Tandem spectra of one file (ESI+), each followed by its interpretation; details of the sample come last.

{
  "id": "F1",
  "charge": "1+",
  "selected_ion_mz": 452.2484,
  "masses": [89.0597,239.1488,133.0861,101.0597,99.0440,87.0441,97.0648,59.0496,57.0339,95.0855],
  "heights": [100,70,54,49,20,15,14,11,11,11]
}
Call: Fragments with one fitting formula: 133.0861 C6H13O3+, 101.0597 C5H9O2+, 99.0440 C5H7O2+, 97.0648 C6H9O+, 89.0597 C4H9O2+, 87.0441 C4H7O2+, 59.0496 C3H7O+, 57.0339 C3H5O+. Often a marker: 133.0861 (polyethylene glycol unit), 89.0597 (polyethylene glycol unit); isomers are possible. Formula candidates: C20H38NO10+ 0.86. The first would be C20H34O10 as [M+NH4]+. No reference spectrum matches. It comes off at 4.8 min.

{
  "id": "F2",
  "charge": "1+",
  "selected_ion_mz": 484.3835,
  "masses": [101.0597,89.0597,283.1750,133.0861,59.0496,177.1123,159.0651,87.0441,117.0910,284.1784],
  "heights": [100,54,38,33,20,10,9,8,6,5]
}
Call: Ion C24H54NO8+, likely [M+NH4]+ of C24H50O8; structure open. (p = 0.88). It comes off at 4.4 min.
Ranked candidates for C24H50O8 [M+NH4]+: OCCCCCCCCCCCCOCCOCCOCCOCCOCCOCCO 0.26; CCCCCCCCCCC(O)COCCOCCOCCOCCOCCOCCO 0.06; something else 0.68

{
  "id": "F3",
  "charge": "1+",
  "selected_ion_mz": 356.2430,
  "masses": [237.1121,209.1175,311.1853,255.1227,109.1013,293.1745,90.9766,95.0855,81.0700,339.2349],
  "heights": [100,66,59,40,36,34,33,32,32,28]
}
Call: Neutral losses: C2H7N to 311.1853. Best ion formula, uncertain: C19H34NO5+. (p = 0.83). It comes off at 4.5 min.

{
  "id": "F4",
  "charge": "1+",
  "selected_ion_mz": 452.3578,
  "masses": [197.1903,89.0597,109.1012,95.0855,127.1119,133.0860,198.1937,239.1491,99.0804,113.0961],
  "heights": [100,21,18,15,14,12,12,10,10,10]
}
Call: Fragment formulas: 197.1903 C13H25O+, 89.0597 C4H9O2+. Ion C23H50NO7+, likely [M+NH4]+ of C23H46O7; structure open. (p = 0.89). It comes off at 5.0 min.

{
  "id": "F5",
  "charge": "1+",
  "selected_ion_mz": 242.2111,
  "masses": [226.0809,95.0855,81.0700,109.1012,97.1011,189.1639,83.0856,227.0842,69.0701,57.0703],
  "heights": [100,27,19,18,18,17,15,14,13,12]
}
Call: Fragment formulas: 109.1012 C8H13+, 97.1011 C7H13+, 95.0855 C7H11+, 81.0700 C6H9+. Composition C14H28NO2+; not identified further. (p = 0.99). It comes off at 4.4 min.

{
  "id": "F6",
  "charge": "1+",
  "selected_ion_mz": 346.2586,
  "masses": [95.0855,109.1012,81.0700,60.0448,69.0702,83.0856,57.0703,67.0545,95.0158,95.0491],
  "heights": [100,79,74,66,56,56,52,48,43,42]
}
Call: Best ion formula, uncertain: C18H36NO5+. (p = 0.82). It comes off at 5.0 min.

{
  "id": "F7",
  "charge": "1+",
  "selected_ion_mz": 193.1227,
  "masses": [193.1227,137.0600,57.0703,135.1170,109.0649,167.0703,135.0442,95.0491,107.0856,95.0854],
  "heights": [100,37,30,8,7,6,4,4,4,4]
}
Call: Neutral losses: C4H8 to 137.0600. Ion C12H17O2+, likely [M+H]+ of C12H16O2; structure open. (p = 0.83). It comes off at 4.4 min.

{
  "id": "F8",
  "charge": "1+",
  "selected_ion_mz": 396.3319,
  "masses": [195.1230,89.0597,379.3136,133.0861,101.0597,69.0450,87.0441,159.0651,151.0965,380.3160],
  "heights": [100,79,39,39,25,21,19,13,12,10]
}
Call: Fragments: 195.1230 C8H19O5+, 133.0861 C6H13O3+, 89.0597 C4H9O2+. Ion C20H46NO6+, likely [M+NH4]+ of C20H42O6; structure open. (p = 0.88). It comes off at 4.4 min.
Ranked candidates for C20H42O6 [M+NH4]+: OCCCCCCCCCCCCOCCOCCOCCOCCO 0.11; CCCCCCCCCCCC(O)OCCOCCOCCOCCO (in silico) 0.03; something else 0.86

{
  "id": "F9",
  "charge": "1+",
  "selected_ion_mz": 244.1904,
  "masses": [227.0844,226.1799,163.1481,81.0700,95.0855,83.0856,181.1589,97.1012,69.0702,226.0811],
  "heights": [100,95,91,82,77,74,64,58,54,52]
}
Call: Neutral losses: H2O to 226.1799. Composition C13H26NO3+; not identified further. (p = 0.97). It comes off at 4.3 min.

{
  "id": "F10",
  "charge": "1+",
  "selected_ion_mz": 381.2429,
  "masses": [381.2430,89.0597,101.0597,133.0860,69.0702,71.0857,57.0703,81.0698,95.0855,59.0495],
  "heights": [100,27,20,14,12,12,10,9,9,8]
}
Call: Fragments with one fitting formula: 133.0860 C6H13O3+, 101.0597 C5H9O2+, 95.0855 C7H11+, 89.0597 C4H9O2+, 81.0698 C6H9+, 71.0857 C5H11+, 69.0702 C5H9+, 57.0703 C4H9+. Often a marker: 133.0860 (polyethylene glycol unit), 89.0597 (polyethylene glycol unit); isomers are possible. No formula scored well. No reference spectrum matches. It comes off at 5.2 min.

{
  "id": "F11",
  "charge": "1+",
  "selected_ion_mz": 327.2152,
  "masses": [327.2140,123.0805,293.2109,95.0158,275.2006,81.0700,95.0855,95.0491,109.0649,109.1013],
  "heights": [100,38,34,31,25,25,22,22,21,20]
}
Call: Fragments with one fitting formula: 109.1013 C8H13+, 109.0649 C7H9O+, 95.0855 C7H11+, 95.0491 C6H7O+, 81.0700 C6H9+. No formula scored well. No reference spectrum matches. It comes off at 4.3 min.

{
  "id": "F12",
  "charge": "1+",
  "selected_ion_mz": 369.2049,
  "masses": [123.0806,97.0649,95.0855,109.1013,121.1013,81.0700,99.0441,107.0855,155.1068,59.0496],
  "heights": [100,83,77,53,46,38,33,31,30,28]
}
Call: Fragments with one fitting formula: 155.1068 C9H15O2+, 109.1013 C8H13+, 107.0855 C8H11+, 99.0441 C5H7O2+, 97.0649 C6H9O+, 95.0855 C7H11+, 81.0700 C6H9+, 59.0496 C3H7O+. Formula candidates: C23H29O4+ 0.47. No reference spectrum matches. It comes off at 4.5 min.

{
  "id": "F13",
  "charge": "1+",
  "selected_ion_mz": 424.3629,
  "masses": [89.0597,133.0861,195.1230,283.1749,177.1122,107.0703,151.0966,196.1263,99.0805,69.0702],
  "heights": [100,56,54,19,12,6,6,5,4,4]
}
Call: Assigned ions: 195.1230 C8H19O5+, 107.0703 C4H11O3+. Ion C22H50NO6+, likely [M+NH4]+ of C22H46O6; structure open. (p = 0.89). It comes off at 5.0 min.
Ranked candidates for C22H46O6 [M+NH4]+: CCCCCCCCCCCCC(O)COCCOCCOCCOCCO 0.30; OCCCCCCCCCCCCCCOCCOCCOCCOCCO (in silico) 0.04; something else 0.66

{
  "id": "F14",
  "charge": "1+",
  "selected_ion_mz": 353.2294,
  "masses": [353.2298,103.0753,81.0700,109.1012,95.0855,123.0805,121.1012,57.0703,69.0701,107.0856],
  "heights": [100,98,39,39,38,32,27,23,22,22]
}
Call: Best ion formula, uncertain: C18H34NaO5+. Another ion of the same compound would help confirm this. (p = 0.59). It comes off at 5.0 min.

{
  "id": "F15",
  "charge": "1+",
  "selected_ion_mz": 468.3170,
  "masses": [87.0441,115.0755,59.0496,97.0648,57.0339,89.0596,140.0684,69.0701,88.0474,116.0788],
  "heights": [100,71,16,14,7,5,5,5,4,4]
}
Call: Assigned ions: 115.0755 C6H11O2+, 87.0441 C4H7O2+, 59.0496 C3H7O+. Ion C22H46NO9+, likely [M+NH4]+ of C22H42O9; structure open. (p = 0.73). It comes off at 4.5 min.

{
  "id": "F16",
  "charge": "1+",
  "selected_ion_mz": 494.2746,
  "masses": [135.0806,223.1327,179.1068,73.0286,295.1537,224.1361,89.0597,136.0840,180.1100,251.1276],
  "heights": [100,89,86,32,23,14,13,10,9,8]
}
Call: Fragments with one fitting formula: 135.0806 C9H11O+, 89.0597 C4H9O2+, 73.0286 C3H5O2+. No formula scored well. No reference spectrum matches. It comes off at 4.6 min.

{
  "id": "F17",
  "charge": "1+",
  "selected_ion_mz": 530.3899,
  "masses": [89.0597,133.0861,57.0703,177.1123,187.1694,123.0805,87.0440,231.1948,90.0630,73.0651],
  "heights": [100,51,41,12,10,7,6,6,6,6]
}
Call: Tentatively CCCCCCCOCCOCCOCCOCCOCCOCCOCCOCCOCCO (C25H52O10, [M+NH4]+). Class: Organooxygen compounds. (p = 0.62). It comes off at 4.5 min.
Ranked candidates for C25H52O10 [M+NH4]+: CCCCCCCOCCOCCOCCOCCOCCOCCOCCOCCOCCO 0.62; something else 0.38

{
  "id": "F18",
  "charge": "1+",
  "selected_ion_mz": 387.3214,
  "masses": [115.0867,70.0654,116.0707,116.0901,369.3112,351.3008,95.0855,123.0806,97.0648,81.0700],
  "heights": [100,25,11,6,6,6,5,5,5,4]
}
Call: [M+H]+ of C21H42N2O4; a weak lead is 3-hydroxyhexadecanoyl ornithine, CCCCCCCCCCCCCC(O)CC(=O)NC(CCCN)C(=O)O or something close to it. Class: Carboxylic acids and derivatives. (p = 0.54). It comes off at 4.5 min.
Ranked candidates for C21H42N2O4 [M+H]+: 3-hydroxyhexadecanoyl ornithine, CCCCCCCCCCCCCC(O)CC(=O)NC(CCCN)C(=O)O 0.54; something else 0.46

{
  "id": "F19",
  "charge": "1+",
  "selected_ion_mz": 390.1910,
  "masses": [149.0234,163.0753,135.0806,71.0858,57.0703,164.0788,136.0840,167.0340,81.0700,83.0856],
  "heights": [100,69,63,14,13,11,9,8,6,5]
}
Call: Best ion formula, uncertain: C21H28NO6+. (p = 0.88). It comes off at 5.1 min.

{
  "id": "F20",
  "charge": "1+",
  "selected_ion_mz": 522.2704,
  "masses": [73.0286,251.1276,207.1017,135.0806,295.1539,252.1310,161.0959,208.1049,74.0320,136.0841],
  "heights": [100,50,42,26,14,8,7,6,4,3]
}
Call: Fragments with one fitting formula: 135.0806 C9H11O+, 73.0286 C3H5O2+. No formula scored well. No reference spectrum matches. It comes off at 5.2 min.

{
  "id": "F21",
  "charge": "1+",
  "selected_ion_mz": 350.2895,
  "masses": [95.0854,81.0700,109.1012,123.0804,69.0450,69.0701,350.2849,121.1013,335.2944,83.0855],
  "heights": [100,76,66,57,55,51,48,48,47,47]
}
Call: Best ion formula, uncertain: C18H40NO5+. Another ion of the same compound would help confirm this. (p = 0.86). It comes off at 5.0 min.

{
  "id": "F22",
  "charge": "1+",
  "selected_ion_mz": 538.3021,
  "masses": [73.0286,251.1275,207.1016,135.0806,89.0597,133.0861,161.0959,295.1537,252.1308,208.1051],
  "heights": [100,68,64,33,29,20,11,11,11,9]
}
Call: Fragments with one fitting formula: 135.0806 C9H11O+, 133.0861 C6H13O3+, 89.0597 C4H9O2+, 73.0286 C3H5O2+. Often a marker: 133.0861 (polyethylene glycol unit), 89.0597 (polyethylene glycol unit); isomers are possible. No formula scored well. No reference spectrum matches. It comes off at 4.7 min.

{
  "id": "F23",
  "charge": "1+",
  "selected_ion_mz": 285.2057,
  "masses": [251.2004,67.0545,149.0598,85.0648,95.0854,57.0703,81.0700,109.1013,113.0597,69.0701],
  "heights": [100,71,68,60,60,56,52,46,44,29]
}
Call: Fragment formulas: 149.0598 C9H9O2+, 85.0648 C5H9O+, 67.0545 C5H7+. Ion C16H29O4+, likely [M+H]+ of C16H28O4; structure open. (p = 0.83). It comes off at 5.1 min.

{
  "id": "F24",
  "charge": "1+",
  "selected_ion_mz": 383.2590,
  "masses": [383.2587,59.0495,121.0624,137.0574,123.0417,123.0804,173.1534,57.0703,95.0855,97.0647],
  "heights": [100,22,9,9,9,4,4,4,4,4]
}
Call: Best ion formula, uncertain: C25H35O3+. (p = 0.70). It comes off at 4.9 min.

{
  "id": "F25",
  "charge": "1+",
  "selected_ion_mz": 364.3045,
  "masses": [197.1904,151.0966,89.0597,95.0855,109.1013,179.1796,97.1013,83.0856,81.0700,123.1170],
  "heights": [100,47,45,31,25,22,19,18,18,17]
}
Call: Ion C19H42NO5+, likely [M+NH4]+ of C19H38O5; structure open. (p = 0.82). It comes off at 4.9 min.

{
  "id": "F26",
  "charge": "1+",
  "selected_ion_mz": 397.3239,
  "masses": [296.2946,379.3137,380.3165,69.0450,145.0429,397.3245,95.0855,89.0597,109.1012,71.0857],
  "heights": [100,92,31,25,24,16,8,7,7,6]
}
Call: Neutral losses: H2O to 379.3137. Fragments with one fitting formula: 109.1012 C8H13+, 95.0855 C7H11+, 89.0597 C4H9O2+, 71.0857 C5H11+, 69.0450 C3H5N2+. No formula scored well. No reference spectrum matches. It comes off at 5.2 min.

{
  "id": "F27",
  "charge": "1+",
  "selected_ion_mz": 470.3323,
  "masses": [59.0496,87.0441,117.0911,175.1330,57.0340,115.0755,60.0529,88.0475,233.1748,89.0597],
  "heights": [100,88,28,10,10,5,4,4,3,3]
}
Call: Main product ions: 175.1330 C9H19O3+, 117.0911 C6H13O2+, 115.0755 C6H11O2+, 87.0441 C4H7O2+, 59.0496 C3H7O+, 57.0340 C3H5O+. Best ion formula, uncertain: C22H48NO9+. (p = 0.72). It comes off at 4.3 min.

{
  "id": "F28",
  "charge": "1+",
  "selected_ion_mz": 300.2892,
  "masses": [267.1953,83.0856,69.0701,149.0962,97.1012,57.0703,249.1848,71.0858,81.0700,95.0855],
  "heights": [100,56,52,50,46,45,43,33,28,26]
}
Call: Composition C18H38NO2+; not identified further. (p = 0.94). It comes off at 4.5 min.

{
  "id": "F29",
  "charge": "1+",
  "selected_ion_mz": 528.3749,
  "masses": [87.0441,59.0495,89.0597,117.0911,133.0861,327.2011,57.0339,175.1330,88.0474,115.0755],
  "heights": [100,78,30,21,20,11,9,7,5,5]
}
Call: Fragments with one fitting formula: 133.0861 C6H13O3+, 117.0911 C6H13O2+, 115.0755 C6H11O2+, 89.0597 C4H9O2+, 87.0441 C4H7O2+, 59.0495 C3H7O+, 57.0339 C3H5O+. Often a marker: 133.0861 (polyethylene glycol unit), 89.0597 (polyethylene glycol unit); isomers are possible. Formula candidates: C25H54NO10+ 0.16. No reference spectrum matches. It comes off at 4.6 min.

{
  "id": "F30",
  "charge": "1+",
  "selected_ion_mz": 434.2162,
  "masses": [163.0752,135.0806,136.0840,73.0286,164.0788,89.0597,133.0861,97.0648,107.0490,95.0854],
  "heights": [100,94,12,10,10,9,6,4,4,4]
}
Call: Fragments with one fitting formula: 135.0806 C9H11O+, 133.0861 C6H13O3+, 89.0597 C4H9O2+, 73.0286 C3H5O2+. Formula candidates: C23H32NO7+ 0.25. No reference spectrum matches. It comes off at 5.1 min.

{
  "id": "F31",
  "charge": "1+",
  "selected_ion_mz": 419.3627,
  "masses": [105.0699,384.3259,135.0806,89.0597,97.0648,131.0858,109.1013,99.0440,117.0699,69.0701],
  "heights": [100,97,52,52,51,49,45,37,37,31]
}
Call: Neutral losses: H2O + NH3 to 384.3259. Fragments with one fitting formula: 135.0806 C9H11O+, 131.0858 C10H11+, 117.0699 C9H9+, 109.1013 C8H13+, 105.0699 C8H9+, 99.0440 C5H7O2+, 97.0648 C6H9O+, 89.0597 C4H9O2+. Often a marker: 89.0597 (polyethylene glycol unit); isomers are possible. No formula scored well. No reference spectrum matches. It comes off at 4.6 min.

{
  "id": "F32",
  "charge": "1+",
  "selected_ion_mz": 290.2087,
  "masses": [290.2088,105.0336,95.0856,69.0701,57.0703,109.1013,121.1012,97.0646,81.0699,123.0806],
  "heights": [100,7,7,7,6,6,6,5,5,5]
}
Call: Best ion formula, uncertain: C16H29NNaO2+. Another ion of the same compound would help confirm this. (p = 0.81). It comes off at 4.9 min.

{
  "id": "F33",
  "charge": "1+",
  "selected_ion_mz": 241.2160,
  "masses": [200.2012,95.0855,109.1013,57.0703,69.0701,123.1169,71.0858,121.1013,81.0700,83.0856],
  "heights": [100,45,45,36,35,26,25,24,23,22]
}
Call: Composition C15H29O2+; not identified further. (p = 1.00). It comes off at 5.2 min.

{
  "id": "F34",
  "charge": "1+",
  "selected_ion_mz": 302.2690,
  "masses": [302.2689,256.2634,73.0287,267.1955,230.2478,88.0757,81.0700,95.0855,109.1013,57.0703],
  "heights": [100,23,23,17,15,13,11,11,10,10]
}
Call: Neutral losses: CH2O2 to 256.2634. Fragment formulas: 256.2634 C16H34NO+, 73.0287 C3H5O2+. Best ion formula, uncertain: C17H36NO3+. (p = 0.79). It comes off at 4.3 min.

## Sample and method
Mass spectrometer: Q Exactive
Run type: blank
Project: Schizophrenia and aging study
Tags: Metabolomics, Stool, LC/MS
